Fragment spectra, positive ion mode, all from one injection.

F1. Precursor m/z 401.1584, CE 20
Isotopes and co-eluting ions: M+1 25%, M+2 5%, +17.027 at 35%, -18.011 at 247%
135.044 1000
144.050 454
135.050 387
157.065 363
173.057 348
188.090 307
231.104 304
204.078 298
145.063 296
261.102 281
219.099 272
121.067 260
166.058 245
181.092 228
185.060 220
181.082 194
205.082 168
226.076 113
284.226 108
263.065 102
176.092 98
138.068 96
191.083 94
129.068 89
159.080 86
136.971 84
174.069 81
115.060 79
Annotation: Composition C22H25O7+; not identified further. This scan alone may not settle the call. Much of the strong signal is not assigned to this ion. RT 34 s.

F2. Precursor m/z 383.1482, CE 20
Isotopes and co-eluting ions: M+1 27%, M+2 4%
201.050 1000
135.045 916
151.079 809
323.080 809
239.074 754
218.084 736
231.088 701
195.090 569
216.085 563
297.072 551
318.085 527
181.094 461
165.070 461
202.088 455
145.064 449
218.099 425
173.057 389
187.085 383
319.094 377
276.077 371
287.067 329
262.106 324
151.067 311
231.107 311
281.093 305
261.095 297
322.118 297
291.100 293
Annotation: Ion formula probably C22H23O6+. Another ion of the same compound would help confirm this. Much of the strong signal is not assigned to this ion. RT 34 s.

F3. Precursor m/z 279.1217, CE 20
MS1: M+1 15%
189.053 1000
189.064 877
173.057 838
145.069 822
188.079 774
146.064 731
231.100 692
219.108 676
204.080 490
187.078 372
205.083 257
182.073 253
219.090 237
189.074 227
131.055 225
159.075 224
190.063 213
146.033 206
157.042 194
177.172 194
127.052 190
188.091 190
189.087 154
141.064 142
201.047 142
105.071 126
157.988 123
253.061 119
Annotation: Ion formula probably C15H19O5+. Much of the strong signal is not assigned to this ion. RT 34 s.

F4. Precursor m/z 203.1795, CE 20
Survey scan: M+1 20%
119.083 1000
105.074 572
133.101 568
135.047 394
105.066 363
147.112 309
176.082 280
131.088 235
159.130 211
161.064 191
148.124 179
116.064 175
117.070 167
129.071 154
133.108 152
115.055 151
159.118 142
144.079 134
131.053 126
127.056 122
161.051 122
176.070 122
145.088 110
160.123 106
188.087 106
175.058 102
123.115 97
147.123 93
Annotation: Ion formula probably C15H23+. Much of the strong signal is not assigned to this ion. RT 35 s.

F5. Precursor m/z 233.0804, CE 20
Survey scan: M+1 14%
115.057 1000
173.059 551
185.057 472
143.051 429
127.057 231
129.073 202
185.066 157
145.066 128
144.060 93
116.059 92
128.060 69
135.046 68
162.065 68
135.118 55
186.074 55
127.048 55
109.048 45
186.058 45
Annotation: Composition C13H13O4+; not identified further. This scan alone may not settle the call. Much of the strong signal is not assigned to this ion. RT 35 s.

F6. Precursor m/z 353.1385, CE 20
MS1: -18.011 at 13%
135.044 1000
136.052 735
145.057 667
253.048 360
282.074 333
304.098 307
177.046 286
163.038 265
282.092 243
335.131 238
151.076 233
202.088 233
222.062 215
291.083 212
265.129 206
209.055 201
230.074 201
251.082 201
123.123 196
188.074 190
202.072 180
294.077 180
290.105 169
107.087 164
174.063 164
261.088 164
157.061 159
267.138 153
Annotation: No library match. Formula: undetermined. Losses from the precursor: H2O to 335.131, C3H2O3 to 267.138. RT 35 s.

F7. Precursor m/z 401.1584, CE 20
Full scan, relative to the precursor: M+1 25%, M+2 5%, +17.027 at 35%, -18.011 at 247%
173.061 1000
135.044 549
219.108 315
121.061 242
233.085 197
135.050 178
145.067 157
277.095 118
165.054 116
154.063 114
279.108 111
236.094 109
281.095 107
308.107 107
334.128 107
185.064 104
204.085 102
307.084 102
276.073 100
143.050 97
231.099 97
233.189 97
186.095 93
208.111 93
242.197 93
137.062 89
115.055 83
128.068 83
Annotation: Tentatively aschantin, COc1cc(C2OCC3C(c4ccc5c(c4)OCO5)OCC23)cc(OC)c1OC or a related isomer (C22H24O7, [M+H]+). This scan alone may not settle the call. RT 35 s.
Possible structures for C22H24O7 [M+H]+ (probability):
aschantin, COc1cc(C2OCC3C(c4ccc5c(c4)OCO5)OCC23)cc(OC)c1OC 0.07
COc1ccc(C2OCC3C(c4ccc5c(c4)OCO5)OCC23)c(OC)c1OC 0.05
COc1cc(C2OCC3C(c4ccc5c(c4)OCO5)COC23)cc(OC)c1OC 0.03
something else 0.85
Peaks:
307.084 C15H15O7+
281.095 C21H13O+
185.064 C5H13O7+
173.061 C11H9O2+
165.054 C9H9O3+
143.050 C10H7O+
135.044 C8H7O2+
115.055 C9H7+

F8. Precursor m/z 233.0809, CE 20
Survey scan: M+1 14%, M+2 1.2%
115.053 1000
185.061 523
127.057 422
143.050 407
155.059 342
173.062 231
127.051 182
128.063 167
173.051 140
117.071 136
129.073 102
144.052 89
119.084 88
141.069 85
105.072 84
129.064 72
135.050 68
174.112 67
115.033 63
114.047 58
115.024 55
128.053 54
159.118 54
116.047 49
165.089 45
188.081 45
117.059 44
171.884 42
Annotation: Ion formula probably C13H13O4+. RT 35 s.
Peaks:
185.061 C12H9O2+
143.050 C10H7O+
141.069 C11H9+
117.071 C9H9+
115.053 C9H7+
105.072 C8H9+

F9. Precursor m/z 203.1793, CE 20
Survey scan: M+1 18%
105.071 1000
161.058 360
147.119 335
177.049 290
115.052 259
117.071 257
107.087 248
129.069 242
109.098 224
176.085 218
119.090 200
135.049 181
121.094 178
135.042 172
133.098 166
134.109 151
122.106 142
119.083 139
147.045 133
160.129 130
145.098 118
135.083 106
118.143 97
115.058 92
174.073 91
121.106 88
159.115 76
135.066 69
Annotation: Ion formula probably C15H23+. This scan alone may not settle the call. Much of the strong signal is not assigned to this ion. RT 36 s.

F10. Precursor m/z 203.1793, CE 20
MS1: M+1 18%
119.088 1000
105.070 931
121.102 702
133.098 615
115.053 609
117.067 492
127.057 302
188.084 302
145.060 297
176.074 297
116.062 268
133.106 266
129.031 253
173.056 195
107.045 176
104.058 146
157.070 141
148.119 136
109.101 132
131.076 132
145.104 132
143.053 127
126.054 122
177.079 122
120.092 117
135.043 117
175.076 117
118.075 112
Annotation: Ion formula probably C15H23+. This scan alone may not settle the call. Much of the strong signal is not assigned to this ion. RT 36 s.

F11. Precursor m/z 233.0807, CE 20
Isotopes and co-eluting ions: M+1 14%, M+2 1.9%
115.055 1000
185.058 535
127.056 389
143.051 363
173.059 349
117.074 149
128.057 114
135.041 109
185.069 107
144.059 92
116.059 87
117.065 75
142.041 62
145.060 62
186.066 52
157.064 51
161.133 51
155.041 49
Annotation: Composition C13H13O4+; not identified further. This scan alone may not settle the call. Much of the strong signal is not assigned to this ion. RT 36 s.

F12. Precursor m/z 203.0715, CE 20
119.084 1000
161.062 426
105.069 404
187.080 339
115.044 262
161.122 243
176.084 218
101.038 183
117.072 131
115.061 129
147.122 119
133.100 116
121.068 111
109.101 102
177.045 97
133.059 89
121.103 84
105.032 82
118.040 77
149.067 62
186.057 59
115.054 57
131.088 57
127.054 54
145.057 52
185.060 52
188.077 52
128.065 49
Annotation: Ion formula probably C12H11O3+. This scan alone may not settle the call. Much of the strong signal is not assigned to this ion. The spectrum may be mixed. RT 36 s.

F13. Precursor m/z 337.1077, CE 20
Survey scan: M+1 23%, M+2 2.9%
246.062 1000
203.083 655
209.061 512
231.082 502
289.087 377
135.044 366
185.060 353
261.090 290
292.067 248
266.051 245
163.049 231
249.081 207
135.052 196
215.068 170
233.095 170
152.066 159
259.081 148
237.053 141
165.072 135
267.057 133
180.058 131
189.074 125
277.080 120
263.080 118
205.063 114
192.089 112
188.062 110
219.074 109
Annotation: Ion formula probably C20H17O5+. Much of the strong signal is not assigned to this ion. RT 37 s.

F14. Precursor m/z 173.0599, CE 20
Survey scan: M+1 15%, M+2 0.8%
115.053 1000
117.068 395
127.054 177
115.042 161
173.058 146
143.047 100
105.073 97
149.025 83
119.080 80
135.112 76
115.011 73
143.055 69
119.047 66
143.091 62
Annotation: Ion formula probably C11H9O2+. RT 37 s.
Peaks:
127.054 C10H7+
115.053 C9H7+

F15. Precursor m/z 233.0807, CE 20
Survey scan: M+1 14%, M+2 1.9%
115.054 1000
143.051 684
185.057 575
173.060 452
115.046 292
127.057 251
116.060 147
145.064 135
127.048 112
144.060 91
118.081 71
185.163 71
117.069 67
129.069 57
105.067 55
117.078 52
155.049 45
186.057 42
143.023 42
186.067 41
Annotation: Composition C13H13O4+; not identified further. This scan alone may not settle the call. RT 37 s.
Peaks:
173.060 C11H9O2+
155.049 C11H7O+
145.064 C10H9O+
143.051 C10H7O+
129.069 C10H9+
117.069 C9H9+
115.054 C9H7+

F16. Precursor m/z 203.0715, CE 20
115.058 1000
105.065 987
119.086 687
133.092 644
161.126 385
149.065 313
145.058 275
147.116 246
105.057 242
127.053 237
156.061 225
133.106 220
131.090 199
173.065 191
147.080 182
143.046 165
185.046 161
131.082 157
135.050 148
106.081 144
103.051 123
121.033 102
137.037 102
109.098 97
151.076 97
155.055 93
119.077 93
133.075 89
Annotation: Ion formula probably C12H11O3+. This scan alone may not settle the call. Much of the strong signal is not assigned to this ion. The spectrum may be mixed. RT 37 s.

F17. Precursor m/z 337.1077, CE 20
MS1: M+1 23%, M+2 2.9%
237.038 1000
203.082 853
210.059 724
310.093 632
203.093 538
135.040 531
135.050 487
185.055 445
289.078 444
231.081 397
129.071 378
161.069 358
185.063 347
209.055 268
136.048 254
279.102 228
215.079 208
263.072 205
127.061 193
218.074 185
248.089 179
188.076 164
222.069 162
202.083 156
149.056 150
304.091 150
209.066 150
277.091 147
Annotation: Composition C20H17O5+; not identified further. This scan alone may not settle the call. Much of the strong signal is not assigned to this ion. RT 37 s.

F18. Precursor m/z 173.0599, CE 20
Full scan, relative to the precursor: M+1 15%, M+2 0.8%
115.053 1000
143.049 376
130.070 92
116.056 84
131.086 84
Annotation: Ion formula probably C11H9O2+. This scan alone may not settle the call. RT 37 s.
Possible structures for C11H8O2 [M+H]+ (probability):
2,3-Methylenedioxynaphthalene, c1ccc2cc3c(cc2c1)OCO3 0.11
something else 0.89
Peaks:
143.049 C10H7O+
115.053 C9H7+

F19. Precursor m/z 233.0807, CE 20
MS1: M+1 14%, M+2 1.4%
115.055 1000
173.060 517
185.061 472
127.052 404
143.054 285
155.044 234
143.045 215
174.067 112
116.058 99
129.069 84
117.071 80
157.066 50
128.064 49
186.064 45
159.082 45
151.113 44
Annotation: Composition C13H13O4+; not identified further. This scan alone may not settle the call. RT 38 s.
Peaks:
185.061 C12H9O2+
173.060 C11H9O2+
157.066 C11H9O+
129.069 C10H9+
117.071 C9H9+
115.055 C9H7+

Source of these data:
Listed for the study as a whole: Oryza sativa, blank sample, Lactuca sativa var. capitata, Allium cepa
Mass spectrometer: Waters Xevo G2 Q-Tof
Sample metadata: organism: Lindera praecox; tissue: fruit
Project: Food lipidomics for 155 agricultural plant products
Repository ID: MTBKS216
